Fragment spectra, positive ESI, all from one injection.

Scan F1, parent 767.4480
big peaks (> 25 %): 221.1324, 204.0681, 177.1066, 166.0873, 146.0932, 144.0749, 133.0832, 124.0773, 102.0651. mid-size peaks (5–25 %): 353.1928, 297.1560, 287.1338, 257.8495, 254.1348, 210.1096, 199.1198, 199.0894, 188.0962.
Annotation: Fragments with one fitting formula: 144.0749 C5H10N3O2+, 102.0651 C3H8N3O+. No confident formula. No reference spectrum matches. It comes off at 211 s.

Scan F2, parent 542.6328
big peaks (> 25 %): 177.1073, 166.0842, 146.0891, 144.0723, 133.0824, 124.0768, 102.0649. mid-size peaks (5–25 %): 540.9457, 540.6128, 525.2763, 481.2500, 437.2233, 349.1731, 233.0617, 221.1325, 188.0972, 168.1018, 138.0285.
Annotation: Fragments with one fitting formula: 138.0285 C5H4N3O2+, 102.0649 C3H8N3O+. No confident formula. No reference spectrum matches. It comes off at 179 s.

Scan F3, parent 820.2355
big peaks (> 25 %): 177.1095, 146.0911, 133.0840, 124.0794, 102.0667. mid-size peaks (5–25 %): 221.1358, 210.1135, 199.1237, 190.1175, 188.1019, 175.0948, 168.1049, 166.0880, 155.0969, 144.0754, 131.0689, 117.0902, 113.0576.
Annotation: Fragments with one fitting formula: 146.0911 C5H12N3O2+, 144.0754 C5H10N3O2+. No confident formula. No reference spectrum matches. It comes off at 199 s.

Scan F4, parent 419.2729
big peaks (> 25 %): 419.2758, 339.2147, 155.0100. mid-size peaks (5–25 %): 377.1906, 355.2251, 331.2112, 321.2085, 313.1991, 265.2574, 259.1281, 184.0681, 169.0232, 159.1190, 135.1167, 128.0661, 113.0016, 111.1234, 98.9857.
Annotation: Fragments with one fitting formula: 169.0232 C6H5N2O4+, 135.1167 C10H15+. No confident formula. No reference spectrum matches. It comes off at 432 s.

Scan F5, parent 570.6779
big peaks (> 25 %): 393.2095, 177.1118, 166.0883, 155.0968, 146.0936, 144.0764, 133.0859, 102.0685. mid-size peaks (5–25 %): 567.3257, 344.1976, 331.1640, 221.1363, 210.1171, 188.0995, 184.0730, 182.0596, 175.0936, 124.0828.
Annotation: Fragments with one fitting formula: 133.0859 C6H13O3+. Commonly read as 133.0859 (polyethylene glycol unit), though other structures fit. No confident formula. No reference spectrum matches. It comes off at 182 s.

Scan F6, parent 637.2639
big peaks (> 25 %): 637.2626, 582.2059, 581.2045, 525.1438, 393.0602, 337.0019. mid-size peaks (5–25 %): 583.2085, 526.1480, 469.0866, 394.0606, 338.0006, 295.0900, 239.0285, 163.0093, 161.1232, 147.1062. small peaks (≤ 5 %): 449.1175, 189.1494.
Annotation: Ranked ion formulas (unconfirmed): C31H40F3N4O5S+, score 0.14. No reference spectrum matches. It comes off at 578 s.

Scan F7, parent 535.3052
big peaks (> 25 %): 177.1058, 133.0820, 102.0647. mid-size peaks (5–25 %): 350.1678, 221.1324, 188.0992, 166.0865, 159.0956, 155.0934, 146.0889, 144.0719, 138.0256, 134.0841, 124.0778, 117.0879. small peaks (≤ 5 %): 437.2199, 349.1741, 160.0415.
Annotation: Fragments with one fitting formula: 166.0865 C9H12NO2+, 102.0647 C3H8N3O+. No confident formula. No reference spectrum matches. It comes off at 180 s.

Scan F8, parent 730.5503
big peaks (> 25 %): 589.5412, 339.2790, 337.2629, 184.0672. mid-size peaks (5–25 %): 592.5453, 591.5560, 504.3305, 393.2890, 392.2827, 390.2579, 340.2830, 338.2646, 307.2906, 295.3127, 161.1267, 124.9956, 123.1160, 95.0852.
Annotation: Fragments with one fitting formula: 123.1160 C9H15+, 95.0852 C7H11+. No confident formula. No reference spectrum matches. It comes off at 588 s.

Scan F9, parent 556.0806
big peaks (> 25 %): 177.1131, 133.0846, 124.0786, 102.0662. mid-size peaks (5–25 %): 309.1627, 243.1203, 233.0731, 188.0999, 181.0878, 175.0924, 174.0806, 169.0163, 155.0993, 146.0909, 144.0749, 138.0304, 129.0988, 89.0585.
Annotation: Fragments with one fitting formula: 146.0909 C5H12N3O2+, 144.0749 C5H10N3O2+, 89.0585 C4H9O2+. No confident formula. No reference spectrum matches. It comes off at 188 s.

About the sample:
Source: Homo sapiens
Instrument: maXis
Preparation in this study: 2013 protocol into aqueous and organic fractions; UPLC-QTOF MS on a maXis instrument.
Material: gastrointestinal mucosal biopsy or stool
Method: organic extract, maXis
Dataset: Human dataset
